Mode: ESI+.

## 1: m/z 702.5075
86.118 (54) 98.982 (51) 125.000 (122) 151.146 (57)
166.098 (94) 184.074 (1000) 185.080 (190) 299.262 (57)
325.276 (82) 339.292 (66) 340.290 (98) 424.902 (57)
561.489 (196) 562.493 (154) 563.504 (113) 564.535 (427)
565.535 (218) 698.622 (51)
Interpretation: Best ion formula, uncertain: C38H73NO8P+. Likely class: Glycerophospholipids. Observed at 567 s.
Annotated peaks: 125.000 = C2H6O4P+; 561.489 = C36H65O4+; 562.493 = C32H69NO4P+; 563.504 = C36H67O4+; 564.535 = C36H70NO3+

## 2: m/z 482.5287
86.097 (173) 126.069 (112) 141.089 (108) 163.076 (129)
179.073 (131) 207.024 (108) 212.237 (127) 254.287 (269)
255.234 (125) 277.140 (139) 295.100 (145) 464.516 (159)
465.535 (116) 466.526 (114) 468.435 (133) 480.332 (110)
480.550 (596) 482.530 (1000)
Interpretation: Neutral losses: H2O to 464.516. Low-mass fragments fit 86.097 C5H12N+. No confident formula. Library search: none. Observed at 581 s.

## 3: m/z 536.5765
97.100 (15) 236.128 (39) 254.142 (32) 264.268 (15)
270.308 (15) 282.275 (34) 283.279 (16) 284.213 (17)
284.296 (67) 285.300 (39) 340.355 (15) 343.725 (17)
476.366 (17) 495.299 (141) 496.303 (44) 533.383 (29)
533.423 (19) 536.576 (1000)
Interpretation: Best ion formula, uncertain: C36H74NO+. A better scan would help confirm this. Observed at 585 s.

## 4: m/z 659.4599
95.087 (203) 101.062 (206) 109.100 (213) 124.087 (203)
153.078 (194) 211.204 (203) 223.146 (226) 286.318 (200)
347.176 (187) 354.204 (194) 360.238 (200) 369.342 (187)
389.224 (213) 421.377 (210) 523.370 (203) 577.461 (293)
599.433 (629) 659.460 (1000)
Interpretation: Likely formula C36H64N2O7 ([M+Na]+, ion C36H64N2NaO7+). A better scan would help confirm this. Observed at 586 s.
Annotated peaks: 109.100 = C8H13+; 211.204 = C14H27O+; 360.238 = C18H34NO6+; 599.433 = C34H60N2NaO5+ (C2H4O2 lost); 659.460 = precursor

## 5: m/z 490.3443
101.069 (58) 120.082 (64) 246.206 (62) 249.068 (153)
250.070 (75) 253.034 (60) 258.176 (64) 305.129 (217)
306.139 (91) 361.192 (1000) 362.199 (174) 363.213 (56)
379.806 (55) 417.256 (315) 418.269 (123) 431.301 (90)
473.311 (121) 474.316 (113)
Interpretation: Best ion formula, uncertain: C31H44N3O2+. A better scan would help confirm this. Observed at 588 s.
Annotated peaks: 305.129 = C19H17N2O2+; 361.192 = C23H25N2O2+; 417.256 = C27H33N2O2+ (C4H11N lost); 418.269 = C28H36NO2+ (C3H8N2 lost); 431.301 = C29H39N2O+ (C2H5NO lost); 473.311 = C31H41N2O2+ (NH3 lost)

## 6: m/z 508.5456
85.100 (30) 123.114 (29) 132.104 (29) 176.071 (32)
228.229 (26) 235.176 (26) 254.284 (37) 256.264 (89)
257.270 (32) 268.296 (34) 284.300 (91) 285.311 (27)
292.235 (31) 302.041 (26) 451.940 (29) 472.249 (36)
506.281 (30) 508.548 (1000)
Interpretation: Best ion formula, uncertain: C34H70NO+. A better scan would help confirm this. Observed at 589 s.

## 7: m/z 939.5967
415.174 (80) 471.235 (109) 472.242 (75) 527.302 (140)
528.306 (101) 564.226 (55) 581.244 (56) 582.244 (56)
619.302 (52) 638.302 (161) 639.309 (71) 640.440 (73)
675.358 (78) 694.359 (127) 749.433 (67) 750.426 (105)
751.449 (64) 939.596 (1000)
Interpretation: Tentatively CC(C)(C)c1cc(CCC(=O)OCC(CO)(COC(=O)CCc2cc(C(C)(C)C)c(O)c(C(C)(C)C)c2)COC(=O)CCc2cc(C(C)(C)C)c(O)c(C(C)(C)C)c2)cc(C(C)(C)C)c1O (C56H84O10, [M+Na]+). Another ion of the same compound would help confirm this. Observed at 605 s.
Annotated peaks: 527.302 = C31H43O7+; 581.244 = C34H38NaO7+; 749.433 = C46H62NaO7+; 751.449 = C46H64NaO7+; 939.596 = precursor

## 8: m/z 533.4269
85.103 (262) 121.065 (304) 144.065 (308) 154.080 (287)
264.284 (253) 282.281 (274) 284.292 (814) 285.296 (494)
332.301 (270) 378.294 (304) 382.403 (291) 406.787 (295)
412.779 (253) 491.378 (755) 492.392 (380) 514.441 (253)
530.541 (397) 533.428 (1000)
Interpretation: Neutral losses: C3H6 to 491.378. Low-mass fragments fit 144.065 C6H10NO3+. No confident formula. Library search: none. Observed at 612 s.

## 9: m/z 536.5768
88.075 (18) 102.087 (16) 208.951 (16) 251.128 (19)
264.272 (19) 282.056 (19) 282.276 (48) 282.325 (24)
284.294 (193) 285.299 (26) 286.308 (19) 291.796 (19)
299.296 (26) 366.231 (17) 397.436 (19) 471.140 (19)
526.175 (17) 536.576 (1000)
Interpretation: Likely formula C36H73NO ([M+H]+, ion C36H74NO+). Observed at 616 s.
Annotated peaks: 88.075 = C4H10NO+; 282.276 = C18H36NO+; 284.294 = C18H38NO+; 286.308 = C18H40NO+; 397.436 = C27H57O+; 536.576 = precursor
Ranked candidates for C36H73NO [M+H]+: N-octadecyloctadecanamide, CCCCCCCCCCCCCCCCCCNC(=O)CCCCCCCCCCCCCCCCC 0.40; 16-methyl-N-(16-methylheptadecyl)heptadecanamide, CC(C)CCCCCCCCCCCCCCCNC(=O)CCCCCCCCCCCCCCC(C)C 0.04; something else 0.56

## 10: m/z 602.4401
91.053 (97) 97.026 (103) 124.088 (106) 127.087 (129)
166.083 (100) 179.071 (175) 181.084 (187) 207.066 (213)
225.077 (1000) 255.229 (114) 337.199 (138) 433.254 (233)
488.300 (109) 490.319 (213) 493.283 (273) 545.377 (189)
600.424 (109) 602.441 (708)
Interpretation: Low-mass fragments fit 127.087 C6H11N2O+. Tentative formulas, best first: C36H60NO6+ (score 0.41, explains 78%). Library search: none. Observed at 623 s.

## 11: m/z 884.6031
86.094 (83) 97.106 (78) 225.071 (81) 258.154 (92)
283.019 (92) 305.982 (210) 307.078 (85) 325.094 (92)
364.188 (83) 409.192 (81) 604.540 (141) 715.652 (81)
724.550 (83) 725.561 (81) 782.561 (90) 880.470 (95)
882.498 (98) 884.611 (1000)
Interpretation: Tentatively the lipid Hex2Cer 34:1;O2 (C46H87NO13, [M+Na]+). Another ion of the same compound would help confirm this. Observed at 628 s.
Annotated peaks: 225.071 = C9H14NaO5+; 782.561 = C40H80NO13+; 884.611 = precursor

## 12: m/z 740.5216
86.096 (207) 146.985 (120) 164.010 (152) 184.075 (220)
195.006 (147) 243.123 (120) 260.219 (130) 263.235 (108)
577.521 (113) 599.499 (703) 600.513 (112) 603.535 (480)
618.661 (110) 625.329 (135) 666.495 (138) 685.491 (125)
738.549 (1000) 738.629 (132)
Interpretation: Best ion formula, uncertain: C41H75NO8P+. Observed at 639 s.
Annotated peaks: 86.096 = C5H12N+; 146.985 = C4H4O4P+; 164.010 = C4H7NO4P+; 243.123 = C12H19O5+; 263.235 = C18H31O+; 599.499 = C39H67O4+; 603.535 = C39H71O4+

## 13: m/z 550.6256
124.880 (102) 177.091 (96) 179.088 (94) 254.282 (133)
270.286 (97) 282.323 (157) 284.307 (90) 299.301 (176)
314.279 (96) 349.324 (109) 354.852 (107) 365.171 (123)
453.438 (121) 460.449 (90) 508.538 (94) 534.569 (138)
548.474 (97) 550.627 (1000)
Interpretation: Best ion formula, uncertain: C38H80N+. A better scan would help confirm this. Observed at 653 s.

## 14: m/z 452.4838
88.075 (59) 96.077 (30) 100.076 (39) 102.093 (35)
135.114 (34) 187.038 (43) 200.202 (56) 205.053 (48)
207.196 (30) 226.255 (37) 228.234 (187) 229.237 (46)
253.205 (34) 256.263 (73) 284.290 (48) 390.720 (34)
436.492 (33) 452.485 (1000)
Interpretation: Best ion formula, uncertain: C30H62NO+. Observed at 657 s.

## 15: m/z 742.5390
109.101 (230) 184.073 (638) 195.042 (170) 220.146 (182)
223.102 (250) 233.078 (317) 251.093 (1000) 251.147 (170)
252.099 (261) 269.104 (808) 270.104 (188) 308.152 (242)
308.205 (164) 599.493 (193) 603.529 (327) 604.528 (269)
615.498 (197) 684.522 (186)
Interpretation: Best ion formula, uncertain: C41H77NO8P+. Observed at 671 s.
Annotated peaks: 109.101 = C8H13+; 604.528 = C38H70NO4+; 615.498 = C39H67O5+

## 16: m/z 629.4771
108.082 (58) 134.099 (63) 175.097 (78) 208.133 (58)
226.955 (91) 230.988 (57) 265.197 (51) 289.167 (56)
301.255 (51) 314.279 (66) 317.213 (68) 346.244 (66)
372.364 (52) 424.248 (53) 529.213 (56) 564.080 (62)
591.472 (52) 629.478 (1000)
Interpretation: Best ion formula, uncertain: C37H66NaO6+. Another ion of the same compound would help confirm this. Observed at 672 s.

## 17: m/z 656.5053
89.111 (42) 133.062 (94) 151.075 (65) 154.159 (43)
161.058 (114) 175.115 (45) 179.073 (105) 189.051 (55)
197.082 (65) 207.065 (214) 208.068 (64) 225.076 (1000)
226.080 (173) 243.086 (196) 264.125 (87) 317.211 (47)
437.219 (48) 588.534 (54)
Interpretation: Likely formula C37H66O8 ([M+NH4]+, ion C37H70NO8+). Observed at 683 s.
Annotated peaks: 151.075 = C9H11O2+; 154.159 = C10H20N+; 161.058 = C10H9O2+; 207.065 = C11H11O4+; 225.076 = C11H13O5+; 243.086 = C11H15O6+; 317.211 = C20H29O3+

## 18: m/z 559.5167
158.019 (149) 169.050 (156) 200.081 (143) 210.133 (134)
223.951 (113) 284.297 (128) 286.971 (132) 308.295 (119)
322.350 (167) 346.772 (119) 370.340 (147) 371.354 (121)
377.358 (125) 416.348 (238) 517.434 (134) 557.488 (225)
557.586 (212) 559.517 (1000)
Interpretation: Best ion formula, uncertain: C34H68N2NaO2+. Another ion of the same compound would help confirm this. Observed at 685 s.

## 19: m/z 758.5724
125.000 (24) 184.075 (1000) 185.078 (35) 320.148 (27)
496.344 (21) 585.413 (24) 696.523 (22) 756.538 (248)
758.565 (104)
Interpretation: Probably PC 34:2, C42H80NO8P, as [M+H]+. Observed at 688 s.

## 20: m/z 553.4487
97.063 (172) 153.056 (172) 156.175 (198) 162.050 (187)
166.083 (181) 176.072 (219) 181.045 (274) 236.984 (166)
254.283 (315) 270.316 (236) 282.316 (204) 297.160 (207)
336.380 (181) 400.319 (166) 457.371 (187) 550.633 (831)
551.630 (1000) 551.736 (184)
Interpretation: Best ion formula, uncertain: C33H61O6+. A better scan would help confirm this. Much of the strong signal is not assigned to this ion. Observed at 703 s.

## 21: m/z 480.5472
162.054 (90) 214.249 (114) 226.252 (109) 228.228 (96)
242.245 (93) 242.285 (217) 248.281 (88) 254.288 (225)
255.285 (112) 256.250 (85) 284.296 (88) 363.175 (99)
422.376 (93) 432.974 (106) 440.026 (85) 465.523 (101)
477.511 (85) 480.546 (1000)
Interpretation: Best ion formula, uncertain: C33H70N+. A better scan would help confirm this. Observed at 708 s.

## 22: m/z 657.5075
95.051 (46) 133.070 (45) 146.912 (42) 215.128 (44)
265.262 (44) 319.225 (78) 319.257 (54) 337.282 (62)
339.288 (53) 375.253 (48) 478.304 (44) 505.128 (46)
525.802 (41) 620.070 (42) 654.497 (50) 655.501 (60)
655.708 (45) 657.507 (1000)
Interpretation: Best ion formula, uncertain: C39H70NaO6+. Another ion of the same compound would help confirm this. Observed at 710 s.

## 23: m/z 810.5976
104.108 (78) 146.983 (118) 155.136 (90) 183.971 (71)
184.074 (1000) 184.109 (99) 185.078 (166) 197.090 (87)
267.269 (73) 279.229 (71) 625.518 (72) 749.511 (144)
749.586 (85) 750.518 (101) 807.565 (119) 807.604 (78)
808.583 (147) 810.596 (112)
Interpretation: Likely formula C46H84NO8P ([M+H]+, ion C46H85NO8P+). Likely class: Glycerophospholipids. Observed at 712 s.
Annotated peaks: 104.108 = C5H14NO+; 146.983 = C4H4O4P+; 184.109 = C6H19NO3P+; 267.269 = C18H35O+; 279.229 = C18H31O2+; 810.596 = precursor

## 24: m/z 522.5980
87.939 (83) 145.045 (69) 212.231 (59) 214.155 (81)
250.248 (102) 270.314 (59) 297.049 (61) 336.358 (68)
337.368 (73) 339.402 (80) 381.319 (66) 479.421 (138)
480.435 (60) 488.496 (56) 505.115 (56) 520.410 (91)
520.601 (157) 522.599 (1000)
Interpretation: Best ion formula, uncertain: C36H76N+. Observed at 713 s.

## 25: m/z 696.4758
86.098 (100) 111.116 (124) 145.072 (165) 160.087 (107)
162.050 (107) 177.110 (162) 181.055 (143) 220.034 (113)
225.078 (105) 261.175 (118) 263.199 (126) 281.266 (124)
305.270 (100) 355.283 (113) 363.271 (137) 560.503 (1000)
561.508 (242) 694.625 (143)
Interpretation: Low-mass fragments fit 111.116 C8H15+, 86.098 C5H12N+. No confident formula. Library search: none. Observed at 758 s.

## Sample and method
Organism listed for the study: Homo sapiens
MS platform: maXis
Preparation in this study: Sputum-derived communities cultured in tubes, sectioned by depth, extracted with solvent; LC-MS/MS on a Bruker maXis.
Treatment: untreated
Material: sputum culture section
Title: 3D WinCF Tubes
